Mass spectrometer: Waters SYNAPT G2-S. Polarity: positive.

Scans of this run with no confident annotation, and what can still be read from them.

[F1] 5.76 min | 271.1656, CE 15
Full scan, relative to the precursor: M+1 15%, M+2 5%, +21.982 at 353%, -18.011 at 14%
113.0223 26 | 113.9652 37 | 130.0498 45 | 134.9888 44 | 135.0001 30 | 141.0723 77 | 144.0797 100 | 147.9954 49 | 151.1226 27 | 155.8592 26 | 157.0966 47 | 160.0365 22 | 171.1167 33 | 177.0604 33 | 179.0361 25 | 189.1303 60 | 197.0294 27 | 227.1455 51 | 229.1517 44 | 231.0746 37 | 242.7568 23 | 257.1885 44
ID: Best ion formula, uncertain: C13H23N2O4+. This scan alone may not settle the call. Some main peaks are unassigned, so the spectrum may be mixed.

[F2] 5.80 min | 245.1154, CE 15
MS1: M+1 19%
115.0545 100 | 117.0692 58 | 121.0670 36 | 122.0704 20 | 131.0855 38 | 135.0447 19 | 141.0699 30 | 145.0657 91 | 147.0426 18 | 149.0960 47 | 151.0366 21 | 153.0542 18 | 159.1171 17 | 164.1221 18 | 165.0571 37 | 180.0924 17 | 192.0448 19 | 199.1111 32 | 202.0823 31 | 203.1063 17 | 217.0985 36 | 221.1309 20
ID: Formula candidates: C15H17O3+ 0.37. Losses from the precursor: C2H2O to 203.1063, CH2O2 to 199.1111. Fragments with one fitting formula: 159.1171 C12H15+, 141.0699 C11H9+, 131.0855 C10H11+, 115.0545 C9H7+.

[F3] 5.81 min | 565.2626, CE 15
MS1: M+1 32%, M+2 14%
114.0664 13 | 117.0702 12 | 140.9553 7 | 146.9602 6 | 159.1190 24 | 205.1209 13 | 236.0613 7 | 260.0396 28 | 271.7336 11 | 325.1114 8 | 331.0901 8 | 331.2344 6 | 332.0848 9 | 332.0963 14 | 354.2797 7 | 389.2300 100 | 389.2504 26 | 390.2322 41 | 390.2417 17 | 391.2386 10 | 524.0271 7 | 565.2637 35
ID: C27H42NaO11+; most likely C27H42O11 as [M+Na]+. No structure assigned. Class: Steroids and steroid derivatives. This scan alone may not settle the call.
Possible structures for C27H42O11 [M+Na]+ (probability): Cortolone-3-glucuronide, CC12CC(OC3OC(C(=O)O)C(O)C(O)C3O)CCC1CCC1C2C(=O)CC2(C)C1CCC2(O)C(O)CO: 19% | CC12CCC(O)CC1CCC1C2C(O)CC2(C)C1CCC2(O)C(=O)COC1OC(C(=O)O)C(O)C(O)C1O: 10% | CC12CCC(OC3OC(C(=O)O)C(O)C(O)C3O)CC1CCC1C2C(O)CC2(C)C1CCC2(O)C(=O)CO: 7% | CC12CC(=O)C(OC3OC(C(=O)O)C(O)C(O)C3O)CC1CCC1C2C(O)CC2(C)C1CCC2(O)CCO: 5% | other: 59%
Annotated peaks: 117.0702 C9H9+ | 389.2300 C21H34NaO5+ | 565.2637 C27H42NaO11+ (precursor)

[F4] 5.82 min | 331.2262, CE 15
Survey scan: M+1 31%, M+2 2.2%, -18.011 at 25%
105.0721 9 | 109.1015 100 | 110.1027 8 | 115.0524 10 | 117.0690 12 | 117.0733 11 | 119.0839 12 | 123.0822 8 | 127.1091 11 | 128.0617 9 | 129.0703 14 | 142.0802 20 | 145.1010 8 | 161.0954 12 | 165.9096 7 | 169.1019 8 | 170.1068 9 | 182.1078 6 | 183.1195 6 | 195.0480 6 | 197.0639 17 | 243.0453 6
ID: Best ion formula, uncertain: C21H31O3+.
Possible structures for C21H30O3 [M+H]+ (probability): Furospongin 1, CC(=CCCc1ccoc1)CC(O)CC(C)CCCc1ccoc1: 7% | CCC1(OC(=O)O)CCCCC1c1cccc(C2CCCCC2)c1: 3% | CCC1(OC(=O)O)CCCCC1c1ccccc1C1CCCCC1: 3% | other: 87%
Annotated peaks: 109.1015 C8H13+ | 117.0690 C9H9+ | 129.0703 C10H9+ | 145.1010 C11H13+ | 161.0954 C11H13O+ | 169.1019 C13H13+

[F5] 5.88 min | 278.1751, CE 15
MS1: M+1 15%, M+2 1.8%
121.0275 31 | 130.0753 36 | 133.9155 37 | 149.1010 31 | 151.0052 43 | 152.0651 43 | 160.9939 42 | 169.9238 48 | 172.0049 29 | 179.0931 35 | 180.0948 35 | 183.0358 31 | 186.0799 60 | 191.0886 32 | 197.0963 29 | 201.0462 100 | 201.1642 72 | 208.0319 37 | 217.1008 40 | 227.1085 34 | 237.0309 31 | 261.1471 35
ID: Best ion formula, uncertain: C16H24NO3+. This scan alone may not settle the call. Some main peaks are unassigned, so the spectrum may be mixed.

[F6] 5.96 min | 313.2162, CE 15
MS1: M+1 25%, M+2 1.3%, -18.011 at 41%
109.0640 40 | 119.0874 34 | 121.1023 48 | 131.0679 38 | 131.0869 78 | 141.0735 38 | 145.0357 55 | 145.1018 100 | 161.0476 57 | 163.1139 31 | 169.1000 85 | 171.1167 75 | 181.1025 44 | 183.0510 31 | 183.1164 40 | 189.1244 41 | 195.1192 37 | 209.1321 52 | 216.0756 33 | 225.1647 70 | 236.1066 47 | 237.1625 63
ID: Best ion formula, uncertain: C21H29O2+.
Possible structures for C21H28O2 [M+H]+ (probability): dydrogesterone, CC(=O)C1CCC2C3C=CC4=CC(=O)CCC4(C)C3CCC12C: 24% | C=C1C=C2CCC3C4CCC(=O)C4(C)CCC3C23COCC1C3: 4% | other: 72%
Annotated peaks: 109.0640 C7H9O+ | 121.1023 C9H13+ | 131.0869 C10H11+ | 145.1018 C11H13+ | 169.1000 C13H13+ | 171.1167 C13H15+ | 181.1025 C14H13+ | 183.1164 C14H15+ | 209.1321 C16H17+ | 225.1647 C17H21+ (loss of C4H8O2) | 237.1625 C18H21+ (loss of C3H8O2)

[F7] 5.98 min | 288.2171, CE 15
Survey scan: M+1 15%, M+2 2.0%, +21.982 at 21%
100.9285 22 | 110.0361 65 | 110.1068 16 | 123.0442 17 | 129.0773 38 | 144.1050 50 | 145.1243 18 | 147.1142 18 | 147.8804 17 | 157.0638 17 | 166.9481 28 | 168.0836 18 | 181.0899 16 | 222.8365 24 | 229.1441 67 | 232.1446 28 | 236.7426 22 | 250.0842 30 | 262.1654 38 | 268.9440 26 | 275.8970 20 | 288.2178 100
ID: Best ion formula, uncertain: C15H30NO4+. This scan alone may not settle the call. Some main peaks are unassigned, so the spectrum may be mixed.

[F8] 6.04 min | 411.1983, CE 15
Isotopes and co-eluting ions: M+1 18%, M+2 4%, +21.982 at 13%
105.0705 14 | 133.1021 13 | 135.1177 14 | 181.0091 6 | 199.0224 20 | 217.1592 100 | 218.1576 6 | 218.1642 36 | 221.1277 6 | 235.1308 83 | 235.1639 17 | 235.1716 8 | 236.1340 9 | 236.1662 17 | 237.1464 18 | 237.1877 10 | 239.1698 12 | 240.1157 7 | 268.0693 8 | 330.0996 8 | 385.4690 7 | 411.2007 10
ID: Fragments with one fitting formula: 135.1177 C10H15+, 133.1021 C10H13+, 105.0705 C8H9+.

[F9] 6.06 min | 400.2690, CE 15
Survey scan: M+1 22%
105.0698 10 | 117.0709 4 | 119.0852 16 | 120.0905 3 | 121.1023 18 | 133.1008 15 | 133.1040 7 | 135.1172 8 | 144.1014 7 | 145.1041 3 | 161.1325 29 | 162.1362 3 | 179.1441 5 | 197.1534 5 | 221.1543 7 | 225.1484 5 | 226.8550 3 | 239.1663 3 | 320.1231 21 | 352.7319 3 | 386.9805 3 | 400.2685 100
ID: Fragments with one fitting formula: 161.1325 C12H17+, 135.1172 C10H15+, 121.1023 C9H13+, 117.0709 C9H9+, 105.0698 C8H9+.

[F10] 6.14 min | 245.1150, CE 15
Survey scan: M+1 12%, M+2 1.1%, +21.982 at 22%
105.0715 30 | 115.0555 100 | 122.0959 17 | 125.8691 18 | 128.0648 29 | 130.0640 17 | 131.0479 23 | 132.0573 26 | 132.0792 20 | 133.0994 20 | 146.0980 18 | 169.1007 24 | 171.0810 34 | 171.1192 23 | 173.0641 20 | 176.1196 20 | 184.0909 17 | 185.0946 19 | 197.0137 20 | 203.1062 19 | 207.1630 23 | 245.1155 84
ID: Best ion formula, uncertain: C13H18NaO3+. Another ion of the same compound would help confirm this.
Annotated peaks: 115.0555 C9H7+ | 169.1007 C13H13+ (loss of H5NaO3) | 171.0810 C12H11O+ (loss of CH7NaO2) | 185.0946 C11H14NaO+ (loss of C2H4O2) | 245.1155 C13H18NaO3+ (precursor)

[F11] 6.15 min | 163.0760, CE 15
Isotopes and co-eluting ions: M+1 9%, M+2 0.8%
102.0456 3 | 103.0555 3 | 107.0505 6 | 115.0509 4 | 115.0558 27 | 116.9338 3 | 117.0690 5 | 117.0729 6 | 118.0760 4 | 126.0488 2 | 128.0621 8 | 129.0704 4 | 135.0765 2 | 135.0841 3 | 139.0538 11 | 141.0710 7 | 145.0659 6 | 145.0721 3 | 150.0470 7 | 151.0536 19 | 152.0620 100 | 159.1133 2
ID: Composition C10H11O2+; not identified further. This scan alone may not settle the call. Some main peaks are unassigned, so the spectrum may be mixed.

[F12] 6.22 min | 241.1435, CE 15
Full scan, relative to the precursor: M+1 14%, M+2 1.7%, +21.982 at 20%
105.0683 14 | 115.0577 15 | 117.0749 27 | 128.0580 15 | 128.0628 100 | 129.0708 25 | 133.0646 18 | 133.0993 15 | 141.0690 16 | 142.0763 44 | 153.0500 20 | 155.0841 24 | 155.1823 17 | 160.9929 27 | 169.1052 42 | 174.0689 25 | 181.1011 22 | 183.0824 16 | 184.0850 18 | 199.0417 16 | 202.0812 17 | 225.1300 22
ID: No confident match or formula.

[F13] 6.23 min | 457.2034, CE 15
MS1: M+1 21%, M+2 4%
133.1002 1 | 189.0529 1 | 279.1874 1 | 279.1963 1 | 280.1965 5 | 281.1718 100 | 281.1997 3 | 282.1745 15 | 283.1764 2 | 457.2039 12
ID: Reads as metal adduct ion.

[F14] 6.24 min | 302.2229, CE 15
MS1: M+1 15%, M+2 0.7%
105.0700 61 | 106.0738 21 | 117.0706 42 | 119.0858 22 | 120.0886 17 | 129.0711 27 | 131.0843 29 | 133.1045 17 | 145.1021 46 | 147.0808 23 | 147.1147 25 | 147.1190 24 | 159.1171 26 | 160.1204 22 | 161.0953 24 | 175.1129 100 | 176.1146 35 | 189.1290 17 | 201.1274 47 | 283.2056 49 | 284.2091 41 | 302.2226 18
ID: Best ion formula, uncertain: C16H30NO4+. The selected precursor is its M+2 isotope peak.

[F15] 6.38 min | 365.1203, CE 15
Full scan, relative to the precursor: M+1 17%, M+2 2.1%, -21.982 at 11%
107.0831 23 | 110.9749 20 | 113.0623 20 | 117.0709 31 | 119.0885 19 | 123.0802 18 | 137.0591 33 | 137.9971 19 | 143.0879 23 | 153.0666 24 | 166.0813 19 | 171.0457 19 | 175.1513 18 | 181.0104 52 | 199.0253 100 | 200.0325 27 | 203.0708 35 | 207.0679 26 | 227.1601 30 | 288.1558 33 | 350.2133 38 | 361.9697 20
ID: Best ion formula, uncertain: C16H22NaO8+.
Annotated peaks: 117.0709 C9H9+ | 123.0802 C8H11O+ | 137.0591 C8H9O2+ | 171.0457 C11H7O2+ | 181.0104 C6H6NaO5+ | 199.0253 C8H7O6+ | 203.0708 C12H11O3+

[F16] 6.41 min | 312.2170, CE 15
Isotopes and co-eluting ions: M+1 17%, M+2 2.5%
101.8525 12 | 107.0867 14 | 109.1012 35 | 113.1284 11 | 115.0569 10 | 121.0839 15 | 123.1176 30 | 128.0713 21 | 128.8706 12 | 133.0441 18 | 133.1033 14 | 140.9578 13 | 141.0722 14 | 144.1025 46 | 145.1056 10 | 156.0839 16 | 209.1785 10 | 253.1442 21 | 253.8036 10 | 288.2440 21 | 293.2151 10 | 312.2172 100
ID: Best ion formula, uncertain: C17H30NO4+.

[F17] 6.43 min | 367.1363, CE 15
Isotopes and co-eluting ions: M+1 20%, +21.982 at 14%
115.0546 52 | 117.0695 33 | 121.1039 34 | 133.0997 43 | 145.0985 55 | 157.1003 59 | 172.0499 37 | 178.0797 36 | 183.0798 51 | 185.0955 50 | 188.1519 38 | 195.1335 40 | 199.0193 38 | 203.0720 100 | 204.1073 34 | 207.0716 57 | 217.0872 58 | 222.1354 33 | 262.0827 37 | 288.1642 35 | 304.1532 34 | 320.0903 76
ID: Fragments with one fitting formula: 115.0546 C9H7+.

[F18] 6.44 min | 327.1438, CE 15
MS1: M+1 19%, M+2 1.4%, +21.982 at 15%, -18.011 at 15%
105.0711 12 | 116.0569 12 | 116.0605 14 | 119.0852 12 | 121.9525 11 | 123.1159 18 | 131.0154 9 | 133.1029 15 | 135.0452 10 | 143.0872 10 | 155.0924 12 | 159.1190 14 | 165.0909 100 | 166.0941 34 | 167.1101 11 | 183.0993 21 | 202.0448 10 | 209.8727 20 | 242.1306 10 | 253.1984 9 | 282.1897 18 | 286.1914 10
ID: Losses from the precursor: C6H10O5 to 165.0909. Fragments with one fitting formula: 105.0711 C8H9+.

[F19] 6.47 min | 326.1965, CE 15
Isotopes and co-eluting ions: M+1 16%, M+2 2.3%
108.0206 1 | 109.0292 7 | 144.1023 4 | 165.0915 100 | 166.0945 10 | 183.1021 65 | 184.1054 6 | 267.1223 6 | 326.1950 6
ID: Best ion formula, uncertain: C17H28NO5+.
Annotated peaks: 109.0292 C6H5O2+ | 144.1023 C7H14NO2+ | 165.0915 C10H13O2+ | 183.1021 C10H15O3+ | 267.1223 C14H19O5+ (loss of C3H9N) | 326.1950 C17H28NO5+ (precursor)

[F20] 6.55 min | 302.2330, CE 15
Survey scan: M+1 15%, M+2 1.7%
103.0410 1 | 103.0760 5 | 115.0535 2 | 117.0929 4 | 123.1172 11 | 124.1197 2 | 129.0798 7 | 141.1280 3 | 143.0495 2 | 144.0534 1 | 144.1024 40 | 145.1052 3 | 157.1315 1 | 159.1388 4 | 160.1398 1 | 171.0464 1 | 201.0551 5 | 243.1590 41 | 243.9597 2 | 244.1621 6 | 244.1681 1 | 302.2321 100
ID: Probably CAR 9:0, C16H31NO4, as [M+H]+.
Annotated peaks: 103.0760 C5H11O2+ | 115.0535 C9H7+ | 123.1172 C9H15+ | 141.1280 C9H17O+ | 144.1024 C7H14NO2+ | 159.1388 C9H19O2+ | 243.1590 C13H23O4+ (loss of C3H9N) | 302.2321 C16H32NO4+ (precursor)

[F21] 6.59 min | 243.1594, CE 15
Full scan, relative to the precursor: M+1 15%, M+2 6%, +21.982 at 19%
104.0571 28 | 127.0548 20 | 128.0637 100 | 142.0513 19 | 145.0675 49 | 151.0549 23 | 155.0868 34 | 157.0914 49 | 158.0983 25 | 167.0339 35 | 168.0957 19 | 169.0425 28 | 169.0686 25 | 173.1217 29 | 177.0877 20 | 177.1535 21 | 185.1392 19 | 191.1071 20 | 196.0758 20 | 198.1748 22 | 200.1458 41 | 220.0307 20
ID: Best ion formula, uncertain: C13H23O4+. Possibly formed in the source. Some main peaks are unassigned, so the spectrum may be mixed.

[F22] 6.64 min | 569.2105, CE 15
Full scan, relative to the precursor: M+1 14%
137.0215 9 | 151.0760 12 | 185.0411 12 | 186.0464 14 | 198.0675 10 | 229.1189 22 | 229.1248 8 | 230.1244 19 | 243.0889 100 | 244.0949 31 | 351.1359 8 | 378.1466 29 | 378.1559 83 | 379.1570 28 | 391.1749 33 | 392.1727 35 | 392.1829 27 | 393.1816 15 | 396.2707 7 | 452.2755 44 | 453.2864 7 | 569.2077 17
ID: Losses from the precursor: C6H8O6 to 393.1816.
